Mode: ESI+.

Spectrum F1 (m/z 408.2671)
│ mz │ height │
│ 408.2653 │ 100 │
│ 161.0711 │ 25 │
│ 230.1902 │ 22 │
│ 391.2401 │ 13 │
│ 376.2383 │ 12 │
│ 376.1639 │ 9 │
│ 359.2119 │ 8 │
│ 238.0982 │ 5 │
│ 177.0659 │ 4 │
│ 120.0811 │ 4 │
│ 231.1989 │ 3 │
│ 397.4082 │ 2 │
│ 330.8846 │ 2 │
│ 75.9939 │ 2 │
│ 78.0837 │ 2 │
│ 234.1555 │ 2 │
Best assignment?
Assigned ions: 391.2401 C25H31N2O2+, 230.1902 C16H24N+, 161.0711 C9H9N2O+. Tentatively Premarineosin A, COC1=CC(c2ccc[nH]2)=NC12OC(C)CC1CCCCCCCc3ccc([nH]3)C12 (C25H33N3O2, [M+H]+). Retention 4.9 min.
Possible structures for C25H33N3O2 [M+H]+ (probability): Premarineosin A, COC1=CC(c2ccc[nH]2)=NC12OC(C)CC1CCCCCCCc3ccc([nH]3)C12: 0.68; other: 0.32

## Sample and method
The study covers: Pseudomonas, Bacillus, Melon
Acquired on: Q Exactive
Treatment: Pseudomonas 1606
Material: soil
Dataset: bacterized plants
MassIVE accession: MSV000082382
